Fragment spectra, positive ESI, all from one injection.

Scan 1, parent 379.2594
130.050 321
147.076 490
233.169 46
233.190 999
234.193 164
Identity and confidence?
Ion formula probably C21H35N2O4+. This ion alone may not settle the call. (p = 0.53). RT 202 s.
Peak assignments: 130.050 = C5H8NO3+ | 147.076 = C5H11N2O3+ | 233.190 = C16H25O+ (loss of C5H10N2O3)

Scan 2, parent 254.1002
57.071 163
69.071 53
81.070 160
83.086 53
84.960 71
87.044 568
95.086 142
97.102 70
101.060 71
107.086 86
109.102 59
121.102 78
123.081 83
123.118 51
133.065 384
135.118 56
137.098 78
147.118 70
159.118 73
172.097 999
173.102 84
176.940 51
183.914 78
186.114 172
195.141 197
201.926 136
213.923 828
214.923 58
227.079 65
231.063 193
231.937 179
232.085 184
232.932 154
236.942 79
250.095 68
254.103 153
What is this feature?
[M+Na]+ of C10H17NO5; best candidate, uncertain: 2-[acetyl(2-acetyloxyethyl)amino]ethyl acetate, CC(=O)OCCN(CCOC(C)=O)C(C)=O. Class: Carboxylic acids and derivatives. (p = 0.63). RT 209 s.
Candidates for C10H17NO5 [M+Na]+, with the chance of each: 2-[acetyl(2-acetyloxyethyl)amino]ethyl acetate, CC(=O)OCCN(CCOC(C)=O)C(C)=O (0.63) | other (0.37)
Peak assignments: 57.071 = C4H9+ (loss of C6H8NNaO5) | 69.071 = C5H9+ (loss of C5H8NNaO5) | 81.070 = C6H9+ (loss of C4H8NNaO5) | 83.086 = C6H11+ (loss of C4H6NNaO5) | 87.044 = C4H7O2+ (loss of C6H10NNaO3) | 95.086 = C7H11+ (loss of C3H6NNaO5) | 97.102 = C7H13+ (loss of C3H4NNaO5) | 101.060 = C5H9O2+ (loss of C5H8NNaO3) | 107.086 = C8H11+ (loss of C2H6NNaO5) | 109.102 = C8H13+ (loss of C2H4NNaO5) | 121.102 = C9H13+ (loss of CH4NNaO5) | 123.081 = C8H11O+ (loss of C2H6NNaO4) | 133.065 = C9H9O+ (loss of CH8NNaO4) | 172.097 = C8H14NO3+ (loss of C2H3NaO2)

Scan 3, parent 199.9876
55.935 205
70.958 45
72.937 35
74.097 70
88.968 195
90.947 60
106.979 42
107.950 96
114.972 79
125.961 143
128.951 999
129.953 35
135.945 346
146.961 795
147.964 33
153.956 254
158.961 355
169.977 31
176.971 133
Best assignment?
Reads as inorganic or metal-containing ion. (p = 0.80). RT 202 s.

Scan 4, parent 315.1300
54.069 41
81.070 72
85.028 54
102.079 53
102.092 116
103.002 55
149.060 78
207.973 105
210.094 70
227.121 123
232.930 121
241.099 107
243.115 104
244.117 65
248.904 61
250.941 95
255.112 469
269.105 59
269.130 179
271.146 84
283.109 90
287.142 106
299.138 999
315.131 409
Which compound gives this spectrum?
Fragments with one fitting formula: 103.002 C3H3O4+, 102.092 C5H12NO+, 85.028 C4H5O2+, 81.070 C6H9+. RT 204 s.

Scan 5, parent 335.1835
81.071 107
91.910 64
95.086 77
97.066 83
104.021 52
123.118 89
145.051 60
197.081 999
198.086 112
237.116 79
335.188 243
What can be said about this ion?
Ion C17H28NaO5+, likely [M+Na]+ of C17H28O5; structure open. This scan alone may not settle the call. (p = 0.73). RT 203 s.
Peak assignments: 81.071 = C6H9+ | 95.086 = C7H11+ | 97.066 = C6H9O+ | 123.118 = C9H15+ | 197.081 = C10H13O4+ (loss of C7H15NaO)

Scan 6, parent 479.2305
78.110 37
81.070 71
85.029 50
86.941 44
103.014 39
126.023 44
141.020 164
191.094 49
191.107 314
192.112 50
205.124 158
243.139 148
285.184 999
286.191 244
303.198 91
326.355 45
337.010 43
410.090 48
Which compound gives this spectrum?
Fragments with one fitting formula: 85.029 C4H5O2+, 81.070 C6H9+. RT 204 s.

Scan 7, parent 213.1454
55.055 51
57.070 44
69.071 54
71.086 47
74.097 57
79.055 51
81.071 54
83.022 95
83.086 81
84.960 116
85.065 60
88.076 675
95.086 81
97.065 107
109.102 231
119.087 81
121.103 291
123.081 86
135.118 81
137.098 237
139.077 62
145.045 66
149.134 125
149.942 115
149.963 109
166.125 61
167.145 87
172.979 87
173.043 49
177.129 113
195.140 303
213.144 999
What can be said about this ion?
Fragments with one fitting formula: 74.097 C4H12N+, 57.070 C4H9+. RT 202 s.

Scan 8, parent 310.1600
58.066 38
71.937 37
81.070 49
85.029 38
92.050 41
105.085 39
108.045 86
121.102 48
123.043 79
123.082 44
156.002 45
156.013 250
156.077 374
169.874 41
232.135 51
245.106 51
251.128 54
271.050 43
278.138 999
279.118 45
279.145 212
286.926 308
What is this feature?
Fragments with one fitting formula: 156.077 C6H10N3O2+, 108.045 C6H6NO+. RT 205 s.

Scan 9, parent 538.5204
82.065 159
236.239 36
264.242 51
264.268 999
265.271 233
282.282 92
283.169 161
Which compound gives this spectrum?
Probably Cer 34:1;O2, C34H67NO3, as [M+H]+. This scan alone may not settle the call. (p = 0.71). RT 206 s.
Peak assignments: 82.065 = C5H8N+ | 264.268 = C18H34N+

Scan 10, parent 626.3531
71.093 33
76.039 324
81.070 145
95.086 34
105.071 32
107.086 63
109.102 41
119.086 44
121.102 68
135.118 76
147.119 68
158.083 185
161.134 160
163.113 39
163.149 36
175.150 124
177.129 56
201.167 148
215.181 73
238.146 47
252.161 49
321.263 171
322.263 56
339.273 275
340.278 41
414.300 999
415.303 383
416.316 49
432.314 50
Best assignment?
Tentatively Glycochenodeoxycholic acid 3-glucuronide, CC(CCC(=O)NCC(=O)O)C1CCC2C3C(O)CC4CC(OC5OC(C(=O)O)C(O)C(O)C5O)CCC4(C)C3CCC12C or a related isomer (C32H51NO11, [M+H]+). Class: Steroids and steroid derivatives. This scan alone may not settle the call. (p = 0.50). RT 205 s.
Candidates for C32H51NO11 [M+H]+, with the chance of each: Glycochenodeoxycholic acid 3-glucuronide, CC(CCC(=O)NCC(=O)O)C1CCC2C3C(O)CC4CC(OC5OC(C(=O)O)C(O)C(O)C5O)CCC4(C)C3CCC12C (0.16) | CC(CCC(=O)NCC(=O)O)C1CCC2C3CCC4CC(OC5OC(C(=O)O)C(O)C(O)C5O)CCC4(C)C3CC(O)C12C (in silico) (0.04) | other (0.80)
Peak assignments: 76.039 = C2H6NO2+ | 81.070 = C6H9+ | 107.086 = C8H11+ | 119.086 = C9H11+ | 121.102 = C9H13+ | 252.161 = C14H22NO3+ | 321.263 = C17H37O5+ | 414.300 = C26H40NO3+ | 416.316 = C26H42NO3+

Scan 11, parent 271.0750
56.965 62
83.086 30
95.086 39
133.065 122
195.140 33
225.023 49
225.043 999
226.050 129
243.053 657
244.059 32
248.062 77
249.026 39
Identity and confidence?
Reads as siloxane background ion. (p = 0.95). RT 209 s.

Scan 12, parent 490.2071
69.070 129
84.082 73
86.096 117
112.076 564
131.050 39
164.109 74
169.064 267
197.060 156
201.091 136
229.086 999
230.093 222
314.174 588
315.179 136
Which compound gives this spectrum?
Ion C25H32NO9+, likely [M+H]+ of C25H31NO9; structure open. Class: Organooxygen compounds. (p = 0.89). RT 208 s.
Candidates for C25H31NO9 [M+H]+, with the chance of each: COc1cc(C=CC=CC=CC(=O)N2CCCCC2)ccc1OC1OC(C(=O)O)C(O)C(O)C1O (in silico) (0.15) | other (0.85)
Peak assignments: 69.070 = C5H9+ | 84.082 = C5H10N+ | 86.096 = C5H12N+ | 112.076 = C6H10NO+ | 169.064 = C12H9O+ | 197.060 = C13H9O2+ | 201.091 = C13H13O2+ | 229.086 = C14H13O3+ | 230.093 = C14H14O3+• | 314.174 = C19H24NO3+ (loss of C6H8O6)

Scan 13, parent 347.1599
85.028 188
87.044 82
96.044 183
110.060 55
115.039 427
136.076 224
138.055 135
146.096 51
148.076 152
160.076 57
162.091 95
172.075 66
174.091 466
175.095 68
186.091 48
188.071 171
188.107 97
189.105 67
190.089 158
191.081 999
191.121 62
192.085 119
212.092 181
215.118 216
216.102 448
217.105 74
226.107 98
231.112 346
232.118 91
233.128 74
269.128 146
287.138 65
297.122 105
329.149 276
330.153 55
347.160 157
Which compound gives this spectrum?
Ion formula probably C18H23N2O5+. (p = 0.75). RT 200 s.
Peak assignments: 85.028 = C4H5O2+ | 87.044 = C4H7O2+ | 96.044 = C5H6NO+ | 110.060 = C6H8NO+ | 115.039 = C5H7O3+ | 136.076 = C8H10NO+ | 138.055 = C7H8NO2+ | 146.096 = C10H12N+ | 148.076 = C9H10NO+ (loss of C9H13NO4) | 160.076 = C10H10NO+ (loss of C8H13NO4) | 162.091 = C10H12NO+ (loss of C8H11NO4) | 172.075 = C11H10NO+ (loss of C7H13NO4) | 174.091 = C11H12NO+ (loss of C7H11NO4) | 186.091 = C12H12NO+ (loss of C6H11NO4) | 188.071 = C11H10NO2+ (loss of C7H13NO3) | 188.107 = C12H14NO+ (loss of C6H9NO4) | 191.081 = C10H11N2O2+ (loss of C8H12O3) | 212.092 = C10H14NO4+ (loss of C8H9NO) | 215.118 = C13H15N2O+ (loss of C5H8O4) | 216.102 = C13H14NO2+ (loss of C5H9NO3) | 226.107 = C11H16NO4+ (loss of C7H7NO) | 231.112 = C13H15N2O2+ (loss of C5H8O3) | 233.128 = C13H17N2O2+ (loss of C5H6O3) | 269.128 = C16H17N2O2+ (loss of C2H6O3) | 287.138 = C16H19N2O3+ (loss of C2H4O2) | 297.122 = C17H17N2O3+ (loss of CH6O2) | 329.149 = C18H21N2O4+ (loss of H2O) | 347.160 = C18H23N2O5+ (precursor)

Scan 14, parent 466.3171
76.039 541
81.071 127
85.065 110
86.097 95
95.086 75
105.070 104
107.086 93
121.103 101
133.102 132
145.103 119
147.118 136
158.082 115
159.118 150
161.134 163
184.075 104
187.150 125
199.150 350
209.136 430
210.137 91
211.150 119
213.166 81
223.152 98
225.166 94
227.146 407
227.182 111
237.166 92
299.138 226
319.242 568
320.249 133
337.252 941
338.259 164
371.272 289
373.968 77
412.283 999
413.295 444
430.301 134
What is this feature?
Ion formula C26H44NO6+; adduct and structure open. Class: Steroids and steroid derivatives. This scan alone may not settle the call. (p = 0.97). RT 209 s.
Peak assignments: 81.071 = C6H9+ | 85.065 = C5H9O+ | 95.086 = C7H11+ | 105.070 = C8H9+ | 107.086 = C8H11+ | 184.075 = C12H10NO+ | 319.242 = C24H31+ (loss of C2H13NO6) | 320.249 = C24H32+• | 337.252 = C24H33O+ (loss of C2H11NO5) | 338.259 = C24H34O+• | 412.283 = C26H38NO3+ (loss of 3 H2O)

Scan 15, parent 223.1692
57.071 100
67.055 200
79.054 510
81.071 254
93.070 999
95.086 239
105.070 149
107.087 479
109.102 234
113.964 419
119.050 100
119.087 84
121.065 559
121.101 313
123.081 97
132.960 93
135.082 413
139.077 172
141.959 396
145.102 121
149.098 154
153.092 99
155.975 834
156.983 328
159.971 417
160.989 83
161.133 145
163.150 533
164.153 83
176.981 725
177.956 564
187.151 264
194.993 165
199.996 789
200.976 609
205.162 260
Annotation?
Ion formula probably C14H23O2+. This scan alone may not settle the call. Much of the strong signal is not assigned to this ion. RT 202 s.

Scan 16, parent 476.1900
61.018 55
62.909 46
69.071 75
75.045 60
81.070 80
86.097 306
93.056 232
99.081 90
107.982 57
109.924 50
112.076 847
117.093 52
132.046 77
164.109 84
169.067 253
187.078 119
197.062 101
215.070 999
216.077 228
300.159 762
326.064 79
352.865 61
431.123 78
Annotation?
Ion C24H30NO9+, likely [M+H]+ of C24H29NO9; structure open. (p = 0.83). RT 201 s.
Peak assignments: 69.071 = C5H9+ | 75.045 = C3H7O2+ | 81.070 = C6H9+ | 86.097 = C5H12N+ | 93.056 = C3H9O3+ | 99.081 = C6H11O+ | 112.076 = C6H10NO+ | 215.070 = C13H11O3+ | 216.077 = C13H12O3+• | 300.159 = C18H22NO3+ (loss of C6H8O6)

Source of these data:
Source: Homo sapiens
Instrument: Q Exactive
Preparation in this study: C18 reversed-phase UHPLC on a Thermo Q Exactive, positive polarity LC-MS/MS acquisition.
Material: blood plasma
Method: C18 RP-UHPLC, positive mode, Q Exactive
Title: ONR HumanStudy
